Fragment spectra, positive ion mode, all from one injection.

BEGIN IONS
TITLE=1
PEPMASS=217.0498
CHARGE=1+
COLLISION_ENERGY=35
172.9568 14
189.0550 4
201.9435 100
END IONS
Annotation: Ion formula C12H9O4+; adduct and structure open. A better scan would help confirm this. Much of the strong signal is not assigned to this ion. RT 71.9 min.

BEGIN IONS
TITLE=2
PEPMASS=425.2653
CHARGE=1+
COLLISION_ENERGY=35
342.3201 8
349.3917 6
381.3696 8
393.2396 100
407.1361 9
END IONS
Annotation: Neutral losses: CH4O to 393.2396. Ranked ion formulas (unconfirmed): C20H42O7P+ (36% of fragment height). RT 74.0 min.

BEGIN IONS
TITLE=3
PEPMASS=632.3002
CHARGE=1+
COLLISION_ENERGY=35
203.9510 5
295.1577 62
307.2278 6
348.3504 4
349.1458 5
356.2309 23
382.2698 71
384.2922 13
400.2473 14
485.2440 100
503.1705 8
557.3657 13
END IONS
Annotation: Ranked ion formulas (unconfirmed): C32H46N3O8S+ (84% of fragment height). RT 73.6 min.

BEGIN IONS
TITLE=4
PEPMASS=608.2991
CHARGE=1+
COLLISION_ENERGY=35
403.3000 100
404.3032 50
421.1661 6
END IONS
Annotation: Ranked ion formulas (unconfirmed): C30H46N3O8S+ (88% of fragment height). RT 72.8 min.

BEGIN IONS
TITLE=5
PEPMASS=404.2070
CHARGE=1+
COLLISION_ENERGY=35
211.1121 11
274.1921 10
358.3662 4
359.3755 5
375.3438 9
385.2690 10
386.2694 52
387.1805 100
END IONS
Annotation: Neutral losses: NH3 to 387.1805. Tentative composition C22H30NO6+. RT 72.5 min.
Chance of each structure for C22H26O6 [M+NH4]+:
Schisanhenol B, COc1cc2c(c(O)c1OC)-c1c(cc3c(c1OC)OCO3)CC(C)C(C)C2, p=0.18
(+)Gomisin-M2, COc1cc2c(c(OC)c1OC)-c1c(cc3c(c1O)OCO3)CC(C)C(C)C2, p=0.05
none of these, p=0.77

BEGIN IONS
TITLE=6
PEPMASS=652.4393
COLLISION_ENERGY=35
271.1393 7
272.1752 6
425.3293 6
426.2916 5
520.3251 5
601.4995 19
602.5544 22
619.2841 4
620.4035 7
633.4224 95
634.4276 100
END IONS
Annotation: Neutral losses: H2O to 634.4276. RT 73.5 min.

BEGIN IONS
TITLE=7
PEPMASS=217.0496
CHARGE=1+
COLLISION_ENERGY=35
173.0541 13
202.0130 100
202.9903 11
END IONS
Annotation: Ion formula C12H9O4+; adduct and structure open. A better scan would help confirm this. Much of the strong signal is not assigned to this ion. RT 71.7 min.

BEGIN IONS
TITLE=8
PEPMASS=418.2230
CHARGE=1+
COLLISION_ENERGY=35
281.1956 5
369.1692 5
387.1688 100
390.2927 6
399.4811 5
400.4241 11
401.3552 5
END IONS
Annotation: Ranked ion formulas (unconfirmed): C23H32NO6+ (46% of fragment height). RT 72.7 min.

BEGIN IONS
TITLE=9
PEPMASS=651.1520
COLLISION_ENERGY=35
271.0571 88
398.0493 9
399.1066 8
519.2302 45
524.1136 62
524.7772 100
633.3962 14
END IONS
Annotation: Tentative composition C27H32NaO17+. Much of the strong signal is not assigned to this ion. The spectrum may be mixed. RT 73.2 min.

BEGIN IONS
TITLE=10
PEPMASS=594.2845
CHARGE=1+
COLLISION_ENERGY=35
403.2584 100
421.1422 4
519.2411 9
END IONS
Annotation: Ranked ion formulas (unconfirmed): C29H44N3O8S+ (82% of fragment height). RT 71.7 min.

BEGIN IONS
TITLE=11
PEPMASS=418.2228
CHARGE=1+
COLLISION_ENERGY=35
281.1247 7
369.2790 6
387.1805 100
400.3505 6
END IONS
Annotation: Neutral losses: CH5N to 387.1805. Ranked ion formulas (unconfirmed): C23H32NO6+ (43% of fragment height). RT 72.6 min.

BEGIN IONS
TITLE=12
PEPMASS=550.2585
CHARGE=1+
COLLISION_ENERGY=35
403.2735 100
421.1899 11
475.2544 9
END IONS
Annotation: Ranked ion formulas (unconfirmed): C27H40N3O7S+ (79% of fragment height). RT 73.8 min.

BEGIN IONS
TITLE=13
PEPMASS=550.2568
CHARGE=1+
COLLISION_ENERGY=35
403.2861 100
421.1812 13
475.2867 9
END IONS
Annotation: Ranked ion formulas (unconfirmed): C33H38F2NO2S+ (77% of fragment height). RT 72.8 min.

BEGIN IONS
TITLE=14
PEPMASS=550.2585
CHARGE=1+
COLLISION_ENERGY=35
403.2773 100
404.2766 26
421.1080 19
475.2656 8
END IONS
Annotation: Ranked ion formulas (unconfirmed): C27H40N3O7S+ (83% of fragment height). RT 71.9 min.

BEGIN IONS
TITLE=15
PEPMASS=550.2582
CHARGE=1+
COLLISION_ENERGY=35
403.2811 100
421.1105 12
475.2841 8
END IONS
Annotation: Ranked ion formulas (unconfirmed): C33H41FNOS2+ (87% of fragment height). RT 72.0 min.

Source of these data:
Listed for the study as a whole: Petroselinum crispum, blank sample
MS platform: LTQ-FT (Thermo Fisher Scientific)
Sample: tissue: root; treatment: cultivation shelf grown; organism: Petroselinum crispum
Project: LC-MS analysis of parsley
